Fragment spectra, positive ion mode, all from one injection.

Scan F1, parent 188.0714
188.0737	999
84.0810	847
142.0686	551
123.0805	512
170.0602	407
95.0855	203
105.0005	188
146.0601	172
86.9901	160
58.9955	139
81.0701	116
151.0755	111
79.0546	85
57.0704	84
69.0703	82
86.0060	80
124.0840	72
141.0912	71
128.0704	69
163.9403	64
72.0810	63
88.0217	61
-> Neutral losses: H2O to 170.0602, C2H2O to 146.0601. Low-mass fragments fit 123.0805 C8H11O+, 79.0546 C6H7+. Retention 90 s.

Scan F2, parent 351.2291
84.0810	999	C5H10N+
222.1491	698	C13H20NO2+
351.2292	657	precursor
130.0864	410	C6H12NO2+
204.1385	338	C13H18NO+
70.0655	179	C4H8N+
86.0966	138	C5H12N+
223.1528	123
116.0708	101	C5H10NO2+
72.0811	81	C4H10N+
306.2072	80	C18H28NO3+ (CH3NO lost)
110.0712	61
120.0809	53	C8H10N+
114.0660	50
85.0843	49
126.0221	45
162.0548	42	C9H8NO2+
205.1420	38
84.0445	34
131.0895	34
136.0757	32
56.0500	32
-> Ion formula probably C19H31N2O4+. This scan alone may not settle the call. Confidence 0.68. Retention 92 s.

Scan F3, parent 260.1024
188.0706	999	C11H10NO2+ (C2H4N2O lost)
170.0601	528	C11H8NO+ (C2H6N2O2 lost)
145.0762	268	C9H9N2+
128.1071	208
86.0966	193
84.0809	155	C5H10N+
141.0658	139	C6H9N2O2+
70.0655	103	C4H8N+
260.1005	97	precursor
120.0444	75	C7H6NO+
232.1088	70	C12H14N3O2+ (CO lost)
242.0838	68
74.0240	67	C2H4NO2+
183.0652	65
161.1327	59
149.0596	58	C9H9O2+
116.0707	58	C5H10NO2+
243.0863	57
225.0760	51
120.0811	50	C8H10N+
142.0647	47	C10H8N+
107.0492	46	C7H7O+
-> Ion formula probably C13H14N3O3+. This scan alone may not settle the call. Confidence 0.90. Retention 90 s.

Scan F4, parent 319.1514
277.1293	999	C13H17N4O3+ (CH2N2 lost)
319.1516	741	precursor
302.1242	523	C14H16N5O3+ (NH3 lost)
259.1189	206	C13H15N4O2+ (CH4N2O lost)
278.1323	165
231.0765	98	C12H11N2O3+ (C2H8N4 lost)
303.1271	96
233.1400	69	C12H17N4O+ (C2H2N2O2 lost)
284.1134	57	C14H14N5O2+ (H2O + NH3 lost)
260.1231	34
132.0445	31
111.0554	29
60.0561	23
187.0869	22
301.1413	20
230.0927	18
70.0655	17
84.0810	14
56.0500	14
150.0550	14
113.0710	14
232.0792	14
-> Ion formula probably C14H19N6O3+. Confidence 0.77. Retention 96 s.

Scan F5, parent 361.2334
361.2337	999	precursor
84.0810	888	C5H10N+
130.0864	715	C6H12NO2+
301.2119	538	C15H29N2O4+ (C2H4O2 lost)
86.0966	226	C5H12N+
70.0656	192	C4H8N+
172.1334	184	C9H18NO2+
116.0707	152	C5H10NO2+
232.1547	125	C11H22NO4+
302.2151	108
72.0811	88	C4H10N+
256.1909	56	C14H26NO3+
110.0716	55
154.1225	52	C9H16NO+
131.0896	47
85.0842	44
284.1861	43	C15H26NO4+ (C2H7NO2 lost)
128.0706	41	C6H10NO2+
316.2099	40
238.1806	39	C14H24NO2+
120.0808	39	C8H10N+
129.1023	36	C6H13N2O+
-> C17H33N2O6+; most likely C17H32N2O6 as [M+H]+. No structure assigned. Confidence 0.77. Retention 94 s.

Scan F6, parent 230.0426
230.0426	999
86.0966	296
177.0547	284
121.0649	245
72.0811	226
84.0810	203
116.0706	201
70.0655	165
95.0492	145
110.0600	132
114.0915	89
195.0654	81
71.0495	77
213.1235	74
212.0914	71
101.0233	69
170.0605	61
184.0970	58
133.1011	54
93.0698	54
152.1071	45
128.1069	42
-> Ion formula probably C10H9NNaO4+. This ion alone may not settle the call. Retention 89 s.

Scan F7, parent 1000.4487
86.0966	999	C5H12N+
181.0496	950
201.1234	855	C9H17N2O3+
177.0871	764	C6H13N2O4+
299.1231	679
196.0968	660
317.1343	618
290.1706	555
240.0866	492
135.0440	370
173.1286	297	C8H17N2O2+
281.1128	272
60.0449	224	C2H6NO+
154.0863	157
180.0654	138
222.0764	119
136.0758	109	C8H10NO+
318.1367	92
178.0881	90
606.3010	85
95.0494	83	C6H7O+
291.1730	79
-> Ion formula probably C38H70N11O16S2+. This ion alone may not settle the call. Confidence 0.67. Retention 94 s.

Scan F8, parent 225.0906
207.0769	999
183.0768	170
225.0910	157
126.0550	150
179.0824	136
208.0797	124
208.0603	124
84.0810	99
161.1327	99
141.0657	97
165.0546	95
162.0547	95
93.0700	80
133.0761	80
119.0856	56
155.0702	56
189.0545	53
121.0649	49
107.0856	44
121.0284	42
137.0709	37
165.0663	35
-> Ion formula probably C15H13O2+. The call may need more than this one scan. Retention 89 s.

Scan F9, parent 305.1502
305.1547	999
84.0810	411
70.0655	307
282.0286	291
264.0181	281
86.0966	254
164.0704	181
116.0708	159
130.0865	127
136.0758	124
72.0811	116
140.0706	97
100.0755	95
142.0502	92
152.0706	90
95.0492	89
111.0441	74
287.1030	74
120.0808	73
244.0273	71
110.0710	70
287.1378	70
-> Low-mass fragments fit 152.0706 C8H10NO2+, 142.0502 C6H8NO3+, 140.0706 C7H10NO2+, 136.0758 C8H10NO+, 130.0865 C6H12NO2+, 120.0808 C8H10N+, 116.0708 C5H10NO2+, 111.0441 C6H7O2+, 110.0710 C5H8N3+, 95.0492 C6H7O+, 86.0966 C5H12N+, 84.0810 C5H10N+, 72.0811 C4H10N+, 70.0655 C4H8N+. Retention 93 s.

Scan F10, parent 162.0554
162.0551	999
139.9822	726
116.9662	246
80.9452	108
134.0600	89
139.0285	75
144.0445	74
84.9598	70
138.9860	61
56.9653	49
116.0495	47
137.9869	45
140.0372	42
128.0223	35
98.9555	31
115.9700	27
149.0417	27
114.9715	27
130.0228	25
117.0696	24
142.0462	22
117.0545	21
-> Composition C9H8NO2+; not identified further. May be an in-source fragment. Some main peaks are unassigned, so the spectrum may be mixed. Retention 88 s.

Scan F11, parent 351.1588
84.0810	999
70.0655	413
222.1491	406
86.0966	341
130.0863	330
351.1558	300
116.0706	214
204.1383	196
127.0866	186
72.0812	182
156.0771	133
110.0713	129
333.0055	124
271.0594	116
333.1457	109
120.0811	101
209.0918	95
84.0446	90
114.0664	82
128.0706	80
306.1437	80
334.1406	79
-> Low-mass fragments fit 130.0863 C6H12NO2+, 128.0706 C6H10NO2+, 127.0866 C6H11N2O+, 120.0811 C8H10N+, 116.0706 C5H10NO2+, 110.0713 C5H8N3+, 86.0966 C5H12N+, 84.0810 C5H10N+, 84.0446 C4H6NO+, 72.0812 C4H10N+, 70.0655 C4H8N+. Retention 89 s.

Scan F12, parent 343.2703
343.2705	999	precursor
70.0655	652	C4H8N+
86.0966	557	C5H12N+
100.0757	477	C5H10NO+
84.0810	460	C5H10N+
128.1071	426	C7H14NO+
188.1759	381	C9H22N3O+
116.0707	343	C5H10NO2+
72.0811	305	C4H10N+
114.0914	301	C6H12NO+
171.1495	241	C9H19N2O+
213.1602	235	C11H21N2O2+
114.0664	160	C4H8N3O+
110.0714	152	C5H8N3+
178.0727	117
156.0768	107	C6H10N3O2+
130.0863	100	C6H12NO2+
320.0081	99
307.1647	88
212.0672	77
200.1388	77	C9H18N3O2+
86.0602	69	C4H8NO+
-> C17H35N4O3+; most likely C17H34N4O3 as [M+H]+. No structure assigned. Confidence 0.78. Retention 91 s.

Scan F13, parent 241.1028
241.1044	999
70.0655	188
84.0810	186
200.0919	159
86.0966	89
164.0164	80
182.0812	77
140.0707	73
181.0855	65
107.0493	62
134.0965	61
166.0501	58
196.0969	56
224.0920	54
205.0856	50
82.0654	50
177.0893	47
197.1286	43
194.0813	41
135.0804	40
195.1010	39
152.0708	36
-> Low-mass fragments fit 70.0655 C4H8N+. Retention 90 s.

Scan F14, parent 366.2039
84.0810	999	C5H10N+
164.0708	639	C9H10NO2+
70.0655	633	C4H8N+
182.0811	617	C9H12NO3+
86.0965	604	C5H12N+
116.0708	462	C5H10NO2+
72.0812	385	C4H10N+
366.2068	265
130.0862	219	C6H12NO2+
110.0715	213	C5H8N3+
84.0446	212	C4H6NO+
120.0808	212	C8H10N+
320.1616	176
136.0766	175	C8H10NO+
302.1499	165	C16H20N3O3+ (C2H8O2 lost)
128.0703	134	C6H10NO2+
114.0664	133	C4H8N3O+
62.0605	128	C2H8NO+
129.1022	125	C6H13N2O+
166.0867	123	C9H12NO2+
173.0924	101	C7H13N2O3+
102.0551	96	C4H8NO2+
-> C18H28N3O5+; most likely C18H27N3O5 as [M+H]+. No structure assigned. This scan alone may not settle the call. Confidence 0.72. Retention 95 s.

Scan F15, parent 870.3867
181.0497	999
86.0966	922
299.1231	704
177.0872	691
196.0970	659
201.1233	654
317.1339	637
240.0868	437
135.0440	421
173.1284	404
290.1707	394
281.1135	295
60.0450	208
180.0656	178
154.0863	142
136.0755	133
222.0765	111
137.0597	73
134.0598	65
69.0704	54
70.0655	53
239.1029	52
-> Low-mass fragments fit 154.0863 C8H12NO2+, 86.0966 C5H12N+, 70.0655 C4H8N+, 69.0704 C5H9+, 60.0450 C2H6NO+. Retention 94 s.

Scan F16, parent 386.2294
386.2291	999	precursor
110.0713	396	C5H8N3+
340.2236	210	C17H30N3O4+ (CH2O2 lost)
156.0769	178	C6H10N3O2+
70.0655	97	C4H8N+
84.0809	94	C5H10N+
86.0966	77	C5H12N+
116.0706	74	C5H10NO2+
95.0604	70	C5H7N2+
112.0870	62	C5H10N3+
72.0812	56	C4H10N+
341.2302	51	C17H31N3O4+•
129.1023	38	C6H13N2O+
152.0709	35	C8H10NO2+
136.0759	33	C8H10NO+
198.0884	29
58.0656	27	C3H8N+
170.0812	25	C8H12NO3+
130.0868	24	C6H12NO2+
342.2397	23	C17H32N3O4+ (CO2 lost)
114.0663	23	C4H8N3O+
83.0606	23	C4H7N2+
-> Ion formula probably C18H32N3O6+. Confidence 0.74. Retention 92 s.

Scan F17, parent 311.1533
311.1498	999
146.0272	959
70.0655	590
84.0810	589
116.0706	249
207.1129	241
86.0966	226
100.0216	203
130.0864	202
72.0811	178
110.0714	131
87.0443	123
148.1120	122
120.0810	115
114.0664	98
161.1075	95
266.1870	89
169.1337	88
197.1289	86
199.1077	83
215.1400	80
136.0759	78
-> Low-mass fragments fit 169.1337 C9H17N2O+, 161.1075 C10H13N2+, 148.1120 C10H14N+, 136.0759 C8H10NO+, 130.0864 C6H12NO2+, 120.0810 C8H10N+, 116.0706 C5H10NO2+, 87.0443 C4H7O2+, 86.0966 C5H12N+, 84.0810 C5H10N+, 72.0811 C4H10N+, 70.0655 C4H8N+. Ranked ion formulas (unconfirmed): C14H23N4O2S+ (90% of fragment height). Retention 96 s.

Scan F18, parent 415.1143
208.0607	999	C10H10NO4+
162.0551	792	C9H8NO2+
209.0640	112
163.0587	86
70.0655	58	C4H8N+
84.0809	42	C5H10N+
116.0708	41	C5H10NO2+
114.0662	40
86.0966	36
72.0811	20
110.0716	17
128.0706	14
129.1023	12
84.0445	11
173.0924	11
156.0766	11
102.0551	10
-> Ion formula probably C20H19N2O8+. Confidence 0.71. Retention 91 s.

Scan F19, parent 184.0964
124.0758	999	C7H10NO+ (C2H4O2 lost)
166.0863	716	C9H12NO2+ (H2O lost)
184.0969	595	precursor
138.0914	594	C8H12NO+ (CH2O2 lost)
113.9638	476
131.9743	190
139.0755	159	C8H11O2+ (CH3NO lost)
123.0805	149	C8H11O+ (CH3NO2 lost)
120.0809	144	C8H10N+ (CH2O2 + H2O lost)
167.0702	133	C9H11O3+ (NH3 lost)
140.0363	128
121.0649	122	C8H9O+ (CH5NO2 lost)
95.0856	109	C7H11+ (C2H3NO3 lost)
159.9692	102
141.9586	96
139.0286	95
84.9599	92
125.0793	88
167.0907	80
72.9374	72
148.0755	68	C9H10NO+ (2 H2O lost)
125.0601	67	C7H9O2+ (C2H5NO lost)
-> C9H14NO3+; most likely C9H13NO3 as [M+H]+. No structure assigned. Confidence 0.84. Retention 89 s.

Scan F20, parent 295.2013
206.1178	999	C12H16NO2+ (C4H11NO lost)
84.0810	792	C5H10N+
182.0119	637
86.0966	512	C5H12N+
295.2014	487	precursor
278.1747	476	C16H24NO3+ (NH3 lost)
70.0655	451	C4H8N+
72.0811	304	C4H10N+
107.0493	204	C7H7O+
130.0863	182	C6H12NO2+
207.1218	150
120.0807	146	C8H10N+
136.0064	138
84.0447	127	C4H6NO+
116.0708	127	C5H10NO2+
221.1292	122	C12H17N2O2+ (C4H10O lost)
114.0663	103
166.1228	96	C10H16NO+
277.1186	95
136.0757	95	C8H10NO+
129.1023	95	C6H13N2O+
110.0715	94
-> Ion formula probably C16H27N2O3+. Confidence 0.50. Retention 94 s.

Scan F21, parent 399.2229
128.1071	999	C7H14NO+
244.1294	816	C10H18N3O4+
86.0966	628	C5H12N+
198.1237	573	C9H16N3O2+
70.0655	560	C4H8N+
84.0810	456	C5H10N+
116.0707	407	C5H10NO2+
110.0713	275	C5H8N3+
72.0812	194	C4H10N+
282.0277	191
187.1082	185	C8H15N2O3+
156.0770	157	C6H10N3O2+
353.2191	151	C17H29N4O4+ (CH2O2 lost)
180.1143	128	C11H16O2+•
156.1018	127	C8H14NO2+
264.0183	126
114.0662	109	C4H8N3O+
130.0863	104	C6H12NO2+
84.0445	96	C4H6NO+
86.0602	94	C4H8NO+
136.0758	93	C8H10NO+
163.0873	91	C9H11N2O+
-> C18H31N4O6+; most likely C18H30N4O6 as [M+H]+. No structure assigned. Confidence 0.77. Retention 92 s.

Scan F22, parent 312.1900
84.0810	999	C5H10N+
312.1898	709	precursor
70.0655	601	C4H8N+
116.0706	300	C5H10NO2+
267.1334	280	C13H19N2O4+ (C2H7N lost)
130.0865	251	C6H12NO2+
110.0714	239	C5H8N3+
86.0966	225	C5H12N+
120.0809	222	C8H10N+
72.0811	221	C4H10N+
134.0965	209	C9H12N+
196.0598	172	C9H10NO4+
197.1284	159	C10H17N2O2+
207.1130	157	C11H15N2O2+
249.1237	157	C13H17N2O3+ (C2H9NO lost)
266.1851	154	C14H24N3O2+ (CH2O2 lost)
87.0443	132	C4H7O2+
196.1087	126	C9H14N3O2+
224.1757	118	C12H22N3O+ (C3H4O3 lost)
204.1019	115	C12H14NO2+
136.0755	111	C8H10NO+
215.1396	107	C10H19N2O3+ (C5H7NO lost)
-> C15H26N3O4+; most likely C15H25N3O4 as [M+H]+. No structure assigned. This scan alone may not settle the call. Confidence 0.80. Retention 94 s.

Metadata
Source: Mus musculus
Mass spectrometer: Q Exactive
Preparation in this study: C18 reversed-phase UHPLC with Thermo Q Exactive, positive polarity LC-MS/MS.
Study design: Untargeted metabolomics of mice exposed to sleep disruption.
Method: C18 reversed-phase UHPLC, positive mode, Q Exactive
Treatment: sleep disruption (group not specified)
Strain: C57BL/6N
Project: ONR MouseStudy
Repository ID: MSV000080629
